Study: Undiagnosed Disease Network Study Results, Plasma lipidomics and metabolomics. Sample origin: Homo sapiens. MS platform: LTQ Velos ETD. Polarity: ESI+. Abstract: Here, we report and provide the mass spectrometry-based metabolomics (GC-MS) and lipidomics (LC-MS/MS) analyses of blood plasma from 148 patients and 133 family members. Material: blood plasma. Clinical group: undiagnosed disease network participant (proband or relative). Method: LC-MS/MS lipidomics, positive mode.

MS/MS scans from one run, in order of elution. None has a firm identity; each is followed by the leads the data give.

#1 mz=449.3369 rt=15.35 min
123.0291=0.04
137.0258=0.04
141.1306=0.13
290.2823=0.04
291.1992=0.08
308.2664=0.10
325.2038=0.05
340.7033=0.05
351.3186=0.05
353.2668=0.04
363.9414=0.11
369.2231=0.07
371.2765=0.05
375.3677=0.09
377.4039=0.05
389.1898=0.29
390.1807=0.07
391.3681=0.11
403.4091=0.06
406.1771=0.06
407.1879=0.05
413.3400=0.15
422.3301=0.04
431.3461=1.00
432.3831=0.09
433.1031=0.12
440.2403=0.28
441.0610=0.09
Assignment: Tentative composition C26H45N2O4+. A better scan would help confirm this. Some main peaks are unassigned, so the spectrum may be mixed.

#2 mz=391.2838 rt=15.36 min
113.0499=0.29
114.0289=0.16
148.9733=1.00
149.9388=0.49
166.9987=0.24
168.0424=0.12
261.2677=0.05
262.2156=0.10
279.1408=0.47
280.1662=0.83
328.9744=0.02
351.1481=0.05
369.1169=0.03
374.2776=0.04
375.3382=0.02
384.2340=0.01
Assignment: Tentative composition C24H39O4+. A better scan would help confirm this. Some main peaks are unassigned, so the spectrum may be mixed.

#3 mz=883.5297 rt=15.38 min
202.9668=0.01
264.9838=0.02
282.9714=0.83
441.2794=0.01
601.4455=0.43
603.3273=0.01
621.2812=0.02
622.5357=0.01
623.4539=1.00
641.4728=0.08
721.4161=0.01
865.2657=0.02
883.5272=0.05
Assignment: Likely the lipid PI 36:3 (C45H81O13P, [M+Na]+). A better scan would help confirm this.
Peak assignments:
883.5272: precursor
641.4728: C38H66NaO6+
623.4539: C36H63O8+

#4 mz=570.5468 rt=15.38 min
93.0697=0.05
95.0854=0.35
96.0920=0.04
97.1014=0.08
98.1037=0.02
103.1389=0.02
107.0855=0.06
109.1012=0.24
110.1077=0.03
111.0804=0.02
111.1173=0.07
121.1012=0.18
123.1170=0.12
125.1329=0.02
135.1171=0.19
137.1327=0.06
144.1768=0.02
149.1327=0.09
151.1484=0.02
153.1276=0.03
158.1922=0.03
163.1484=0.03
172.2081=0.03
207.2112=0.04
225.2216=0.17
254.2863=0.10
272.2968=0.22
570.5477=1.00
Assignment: Small ions: 163.1484 C12H19+, 153.1276 C10H17O+, 151.1484 C11H19+, 149.1327 C11H17+, 137.1327 C10H17+, 135.1171 C10H15+, 125.1329 C9H17+, 123.1170 C9H15+, 121.1012 C9H13+, 111.1173 C8H15+, 109.1012 C8H13+, 107.0855 C8H11+, 97.1014 C7H13+, 95.0854 C7H11+, 93.0697 C7H9+.

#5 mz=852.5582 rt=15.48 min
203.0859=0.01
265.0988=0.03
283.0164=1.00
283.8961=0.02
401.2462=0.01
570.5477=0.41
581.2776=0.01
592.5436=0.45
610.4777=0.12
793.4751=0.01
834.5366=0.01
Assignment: Tentative composition C43H83NO13P+. Likely class: Glycerophospholipids. This ion alone may not settle the call.
Peak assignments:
570.5477: C35H72NO4+
283.0164: C15H8O4P+

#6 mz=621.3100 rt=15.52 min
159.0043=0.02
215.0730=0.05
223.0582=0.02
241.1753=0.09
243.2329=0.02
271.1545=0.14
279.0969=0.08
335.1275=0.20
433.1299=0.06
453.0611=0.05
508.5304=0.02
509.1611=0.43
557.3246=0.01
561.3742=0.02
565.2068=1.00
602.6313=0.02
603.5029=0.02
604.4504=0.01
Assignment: The ion is C33H51O7P2+. A better scan would help confirm this. Some main peaks are unassigned, so the spectrum may be mixed.

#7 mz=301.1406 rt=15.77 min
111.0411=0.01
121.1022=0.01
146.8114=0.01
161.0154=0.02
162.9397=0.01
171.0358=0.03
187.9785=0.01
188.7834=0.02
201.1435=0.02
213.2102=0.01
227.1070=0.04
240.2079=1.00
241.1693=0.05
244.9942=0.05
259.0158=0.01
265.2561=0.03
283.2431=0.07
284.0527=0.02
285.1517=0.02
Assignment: Tentative composition C16H22NaO4+. A better scan would help confirm this. Some main peaks are unassigned, so the spectrum may be mixed.

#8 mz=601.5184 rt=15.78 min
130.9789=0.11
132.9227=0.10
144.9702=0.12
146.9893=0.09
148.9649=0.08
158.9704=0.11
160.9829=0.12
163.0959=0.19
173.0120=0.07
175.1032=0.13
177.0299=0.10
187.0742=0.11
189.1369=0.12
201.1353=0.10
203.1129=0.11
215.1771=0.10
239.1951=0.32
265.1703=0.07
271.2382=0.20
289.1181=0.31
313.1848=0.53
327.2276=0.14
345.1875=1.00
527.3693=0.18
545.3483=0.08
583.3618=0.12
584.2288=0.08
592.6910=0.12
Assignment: Tentative composition C39H69O4+. Some main peaks are unassigned, so the spectrum may be mixed.

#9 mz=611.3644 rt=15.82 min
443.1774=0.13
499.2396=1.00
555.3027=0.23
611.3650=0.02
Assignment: Tentative composition C40H52O3P+. Likely class: Benzene and substituted derivatives.
Peak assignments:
611.3650: precursor
555.3027: C36H44O3P+ loss of C4H8
499.2396: C32H36O3P+
443.1774: C28H28O3P+
Ranked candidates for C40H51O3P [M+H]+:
CC(C)(C)c1ccc(OP(Oc2ccc(-c3ccccc3)cc2)Oc2ccc(C(C)(C)C)cc2C(C)(C)C)c(C(C)(C)C)c1 (in silico) 0.10
not listed 0.90

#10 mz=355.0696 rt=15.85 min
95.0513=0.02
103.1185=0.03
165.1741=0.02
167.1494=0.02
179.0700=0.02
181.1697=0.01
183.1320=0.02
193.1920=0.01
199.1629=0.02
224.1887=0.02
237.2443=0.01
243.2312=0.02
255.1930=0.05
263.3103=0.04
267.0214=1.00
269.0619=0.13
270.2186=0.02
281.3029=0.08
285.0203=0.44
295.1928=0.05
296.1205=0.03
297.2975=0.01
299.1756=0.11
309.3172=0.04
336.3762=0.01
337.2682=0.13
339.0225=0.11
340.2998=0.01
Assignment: Likely siloxane background ion. A better scan would help confirm this.

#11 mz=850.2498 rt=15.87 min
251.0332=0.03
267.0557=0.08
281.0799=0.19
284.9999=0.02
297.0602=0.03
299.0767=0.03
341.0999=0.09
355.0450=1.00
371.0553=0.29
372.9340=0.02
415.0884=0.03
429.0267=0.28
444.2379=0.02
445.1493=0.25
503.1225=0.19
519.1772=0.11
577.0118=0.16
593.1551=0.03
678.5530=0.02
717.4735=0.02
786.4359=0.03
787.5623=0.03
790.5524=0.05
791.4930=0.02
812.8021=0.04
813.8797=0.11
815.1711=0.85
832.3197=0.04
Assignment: Likely siloxane background ion. A better scan would help confirm this.

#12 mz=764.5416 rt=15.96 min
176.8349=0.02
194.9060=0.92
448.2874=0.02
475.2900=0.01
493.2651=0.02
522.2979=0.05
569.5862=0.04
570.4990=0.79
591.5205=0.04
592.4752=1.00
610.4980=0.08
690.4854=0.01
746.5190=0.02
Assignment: Tentative composition C40H79NO10P+. A better scan would help confirm this.

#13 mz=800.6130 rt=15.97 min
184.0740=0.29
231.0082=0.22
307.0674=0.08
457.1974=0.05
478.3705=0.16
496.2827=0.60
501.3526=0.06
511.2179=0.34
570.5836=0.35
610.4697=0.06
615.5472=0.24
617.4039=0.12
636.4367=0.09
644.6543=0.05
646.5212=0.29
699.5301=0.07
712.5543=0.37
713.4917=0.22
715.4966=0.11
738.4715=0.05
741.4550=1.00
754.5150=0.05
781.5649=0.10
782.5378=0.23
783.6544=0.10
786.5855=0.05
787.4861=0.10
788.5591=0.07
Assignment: Tentative composition C45H87NO8P+. A better scan would help confirm this.

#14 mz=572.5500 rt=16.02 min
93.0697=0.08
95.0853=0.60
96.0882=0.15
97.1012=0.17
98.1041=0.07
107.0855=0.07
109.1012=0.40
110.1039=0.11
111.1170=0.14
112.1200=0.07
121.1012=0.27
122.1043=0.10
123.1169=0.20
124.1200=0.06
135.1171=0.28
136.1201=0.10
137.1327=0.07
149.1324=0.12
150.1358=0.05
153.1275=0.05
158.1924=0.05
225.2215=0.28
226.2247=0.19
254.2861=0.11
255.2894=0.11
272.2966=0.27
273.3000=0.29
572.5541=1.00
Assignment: Small ions: 153.1275 C10H17O+, 149.1324 C11H17+, 137.1327 C10H17+, 135.1171 C10H15+, 123.1169 C9H15+, 121.1012 C9H13+, 111.1170 C8H15+, 109.1012 C8H13+, 107.0855 C8H11+, 97.1012 C7H13+, 95.0853 C7H11+, 93.0697 C7H9+.

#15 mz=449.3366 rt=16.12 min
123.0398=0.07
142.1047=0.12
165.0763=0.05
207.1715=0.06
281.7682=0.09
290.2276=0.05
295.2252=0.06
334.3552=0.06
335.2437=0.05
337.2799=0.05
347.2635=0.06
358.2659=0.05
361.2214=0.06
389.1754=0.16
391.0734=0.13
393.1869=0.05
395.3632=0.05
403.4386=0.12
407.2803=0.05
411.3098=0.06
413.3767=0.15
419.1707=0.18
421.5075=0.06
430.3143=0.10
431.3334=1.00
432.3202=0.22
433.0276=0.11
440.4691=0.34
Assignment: Tentative composition C26H45N2O4+. Some main peaks are unassigned, so the spectrum may be mixed.
